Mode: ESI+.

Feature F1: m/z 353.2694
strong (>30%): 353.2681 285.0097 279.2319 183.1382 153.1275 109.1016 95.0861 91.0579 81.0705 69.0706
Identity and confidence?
A weak lead: MG 18:2;O, C21H38O5, [M+H-H2O]+. RT 12.4 min.

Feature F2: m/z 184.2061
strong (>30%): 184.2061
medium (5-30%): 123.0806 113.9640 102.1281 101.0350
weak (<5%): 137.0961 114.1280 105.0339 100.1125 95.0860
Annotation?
Ion formula probably C12H26N+. RT 12.3 min.

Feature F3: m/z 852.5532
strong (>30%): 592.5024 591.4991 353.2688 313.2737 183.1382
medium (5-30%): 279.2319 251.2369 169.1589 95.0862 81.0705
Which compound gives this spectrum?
Small ions: 95.0862 C7H11+, 81.0705 C6H9+. RT 12.2 min.

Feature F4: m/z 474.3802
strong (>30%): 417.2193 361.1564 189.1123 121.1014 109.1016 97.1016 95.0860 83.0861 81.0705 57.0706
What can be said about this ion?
C26H52NO6+; most likely C26H48O6 as [M+NH4]+. No structure assigned. RT 12.3 min.

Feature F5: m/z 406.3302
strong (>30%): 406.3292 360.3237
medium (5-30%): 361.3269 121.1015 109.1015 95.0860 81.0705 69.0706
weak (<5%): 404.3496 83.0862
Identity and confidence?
C23H45NNaO3+; most likely C23H45NO3 as [M+Na]+. No structure assigned. This ion alone may not settle the call. RT 12.3 min.

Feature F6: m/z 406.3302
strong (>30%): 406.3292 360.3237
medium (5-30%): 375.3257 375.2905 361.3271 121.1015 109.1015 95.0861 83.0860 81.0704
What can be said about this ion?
Ion formula probably C23H45NNaO3+. This ion alone may not settle the call. RT 12.2 min.

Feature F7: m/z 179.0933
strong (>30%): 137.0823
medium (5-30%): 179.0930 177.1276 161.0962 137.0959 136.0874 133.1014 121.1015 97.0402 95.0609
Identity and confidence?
Ion formula probably C8H11N4O+. RT 12.2 min.

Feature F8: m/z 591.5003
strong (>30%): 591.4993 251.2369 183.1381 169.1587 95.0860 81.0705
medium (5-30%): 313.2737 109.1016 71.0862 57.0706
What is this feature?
Fragment formulas: 251.2369 C17H31O+, 183.1381 C11H19O2+, 169.1587 C11H21O+, 95.0860 C7H11+. Ion formula probably C37H67O5+. RT 12.1 min.

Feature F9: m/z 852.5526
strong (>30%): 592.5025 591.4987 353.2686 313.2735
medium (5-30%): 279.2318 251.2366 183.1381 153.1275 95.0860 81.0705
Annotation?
Small ions: 95.0860 C7H11+, 81.0705 C6H9+. RT 12.3 min.

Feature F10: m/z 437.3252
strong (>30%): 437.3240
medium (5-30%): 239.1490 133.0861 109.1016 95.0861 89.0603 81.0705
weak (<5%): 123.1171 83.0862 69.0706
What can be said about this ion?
Small ions: 109.1016 C8H13+, 95.0861 C7H11+, 89.0603 C4H9O2+, 81.0705 C6H9+, 69.0706 C5H9+. Commonly read as 89.0603 (polyethylene glycol unit), though other structures fit. RT 12.1 min.

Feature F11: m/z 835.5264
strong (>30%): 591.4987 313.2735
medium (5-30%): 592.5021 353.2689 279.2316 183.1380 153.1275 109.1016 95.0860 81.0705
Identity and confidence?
Small ions: 109.1016 C8H13+, 95.0860 C7H11+, 81.0705 C6H9+. RT 12.3 min.

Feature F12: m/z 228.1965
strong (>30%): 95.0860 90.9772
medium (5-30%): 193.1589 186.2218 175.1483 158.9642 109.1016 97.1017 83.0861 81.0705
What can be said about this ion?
The ion is C13H26NO2+. RT 12.2 min.

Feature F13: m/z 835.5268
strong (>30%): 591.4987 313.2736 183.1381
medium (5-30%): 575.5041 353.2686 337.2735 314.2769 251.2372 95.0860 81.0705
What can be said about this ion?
Small ions: 95.0860 C7H11+, 81.0705 C6H9+. RT 12.1 min.

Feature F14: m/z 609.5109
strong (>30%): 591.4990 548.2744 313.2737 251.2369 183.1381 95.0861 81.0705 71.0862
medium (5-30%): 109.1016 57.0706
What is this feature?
Assigned ions: 313.2737 C19H37O3+, 183.1381 C11H19O2+. C37H69O6+; most likely C37H68O6 as [M+H]+. No structure assigned. Class: Glycerolipids. RT 12.1 min.

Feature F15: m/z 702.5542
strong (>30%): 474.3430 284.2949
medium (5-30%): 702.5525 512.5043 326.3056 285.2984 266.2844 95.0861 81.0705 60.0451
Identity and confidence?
Assigned ions: 512.5043 C32H66NO3+, 474.3430 C25H48NO7+, 284.2949 C18H38NO+, 266.2844 C18H36N+, 95.0861 C7H11+, 60.0451 C2H6NO+. Ion formula probably C39H76NO9+. RT 12.1 min.

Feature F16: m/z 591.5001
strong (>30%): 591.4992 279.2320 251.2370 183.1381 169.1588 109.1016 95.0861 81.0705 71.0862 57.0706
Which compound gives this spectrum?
Ion formula probably C37H67O5+. RT 12.2 min.

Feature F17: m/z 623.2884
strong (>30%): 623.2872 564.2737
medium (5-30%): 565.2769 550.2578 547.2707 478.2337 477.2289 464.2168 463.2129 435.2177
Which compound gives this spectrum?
Peaks explained: 550.2578 C35H36NO5+, 478.2337 C27H32N3O5+. Ion formula probably C36H39N4O6+. RT 12.2 min.

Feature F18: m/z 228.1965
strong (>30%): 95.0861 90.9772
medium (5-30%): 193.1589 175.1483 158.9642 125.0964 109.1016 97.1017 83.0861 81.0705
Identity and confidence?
The ion is C13H26NO2+. RT 12.1 min.

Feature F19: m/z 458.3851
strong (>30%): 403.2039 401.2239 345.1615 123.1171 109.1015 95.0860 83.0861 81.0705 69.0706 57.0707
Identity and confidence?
C26H52NO5+; most likely C26H48O5 as [M+NH4]+. No structure assigned. RT 12.1 min.

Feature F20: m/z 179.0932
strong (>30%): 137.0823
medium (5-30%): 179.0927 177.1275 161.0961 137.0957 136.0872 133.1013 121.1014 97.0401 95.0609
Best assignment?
Fragment formulas: 137.0823 C6H9N4+, 97.0401 C4H5N2O+, 95.0609 C5H7N2+. Ion formula probably C8H11N4O+. RT 12.3 min.

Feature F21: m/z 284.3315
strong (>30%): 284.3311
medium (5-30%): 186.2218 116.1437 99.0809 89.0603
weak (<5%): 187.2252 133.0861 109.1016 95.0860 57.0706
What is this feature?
Ion formula probably C19H42N+. This scan alone may not settle the call. RT 12.2 min.

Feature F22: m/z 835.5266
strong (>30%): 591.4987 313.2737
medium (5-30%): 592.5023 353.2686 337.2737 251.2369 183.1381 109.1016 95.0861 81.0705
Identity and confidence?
Small ions: 109.1016 C8H13+, 95.0861 C7H11+, 81.0705 C6H9+. RT 12.2 min.

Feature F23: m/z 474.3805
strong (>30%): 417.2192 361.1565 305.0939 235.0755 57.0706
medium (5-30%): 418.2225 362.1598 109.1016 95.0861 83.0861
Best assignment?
The ion is C26H52NO6+. This scan alone may not settle the call. Some main peaks are unassigned, so the spectrum may be mixed. RT 12.1 min.

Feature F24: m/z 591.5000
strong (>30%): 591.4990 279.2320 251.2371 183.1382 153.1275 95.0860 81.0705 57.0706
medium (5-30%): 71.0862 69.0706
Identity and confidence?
Ion formula probably C37H67O5+. RT 12.3 min.

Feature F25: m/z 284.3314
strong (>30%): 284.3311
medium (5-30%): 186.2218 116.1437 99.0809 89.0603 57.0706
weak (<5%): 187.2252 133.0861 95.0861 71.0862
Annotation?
Ion formula probably C19H42N+. This scan alone may not settle the call. RT 12.3 min.

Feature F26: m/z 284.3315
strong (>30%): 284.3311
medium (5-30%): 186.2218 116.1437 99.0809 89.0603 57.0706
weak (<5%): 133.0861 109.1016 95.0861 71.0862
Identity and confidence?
Ion formula probably C19H42N+. This scan alone may not settle the call. RT 12.1 min.

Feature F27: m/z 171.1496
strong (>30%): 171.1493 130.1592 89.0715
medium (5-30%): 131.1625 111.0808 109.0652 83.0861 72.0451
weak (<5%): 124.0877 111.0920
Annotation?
C9H19N2O+; most likely C9H18N2O as [M+H]+. No structure assigned. RT 12.2 min.

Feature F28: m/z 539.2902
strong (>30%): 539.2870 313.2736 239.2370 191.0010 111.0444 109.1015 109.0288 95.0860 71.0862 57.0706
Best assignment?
Ion formula probably C25H47O10S+. RT 12.2 min.

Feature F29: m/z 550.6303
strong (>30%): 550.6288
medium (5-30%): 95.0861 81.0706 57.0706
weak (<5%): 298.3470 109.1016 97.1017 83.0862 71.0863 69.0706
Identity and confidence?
Peaks explained: 298.3470 C20H44N+, 83.0862 C6H11+, 57.0706 C4H9+. Ion formula probably C38H80N+. RT 12.2 min.

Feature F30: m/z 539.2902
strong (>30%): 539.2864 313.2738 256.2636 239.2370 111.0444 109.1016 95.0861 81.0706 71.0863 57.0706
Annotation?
Small ions: 111.0444 C6H7O2+, 109.1016 C8H13+, 95.0861 C7H11+, 71.0863 C5H11+, 57.0706 C4H9+. RT 12.2 min.

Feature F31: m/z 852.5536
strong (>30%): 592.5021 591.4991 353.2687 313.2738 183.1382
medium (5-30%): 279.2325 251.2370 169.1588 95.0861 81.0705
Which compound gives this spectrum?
Small ions: 95.0861 C7H11+, 81.0705 C6H9+. RT 12.1 min.

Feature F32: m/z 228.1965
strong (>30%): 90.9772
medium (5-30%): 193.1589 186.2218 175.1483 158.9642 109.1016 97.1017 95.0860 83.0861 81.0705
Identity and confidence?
The ion is C13H26NO2+. RT 12.3 min.

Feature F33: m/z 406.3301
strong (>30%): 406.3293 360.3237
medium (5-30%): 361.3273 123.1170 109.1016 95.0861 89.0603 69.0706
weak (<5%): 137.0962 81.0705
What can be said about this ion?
C23H45NNaO3+; most likely C23H45NO3 as [M+Na]+. No structure assigned. This ion alone may not settle the call. RT 12.1 min.

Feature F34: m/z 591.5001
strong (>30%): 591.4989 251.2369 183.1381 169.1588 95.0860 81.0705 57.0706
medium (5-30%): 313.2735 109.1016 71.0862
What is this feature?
Assigned ions: 251.2369 C17H31O+, 183.1381 C11H19O2+, 169.1588 C11H21O+, 95.0860 C7H11+, 81.0705 C6H9+, 57.0706 C4H9+. Ion formula probably C37H67O5+. RT 12.0 min.

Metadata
Listed for the study as a whole: Synechococcus, environmental samples
Mass spectrometer: Q Exactive HF-X
Preparation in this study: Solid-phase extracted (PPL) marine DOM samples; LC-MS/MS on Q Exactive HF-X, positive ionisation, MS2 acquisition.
Method: positive mode, MS2, Q Exactive HF-X
Project: DOM Interlab-LCMS 2021 - lab 18
MassIVE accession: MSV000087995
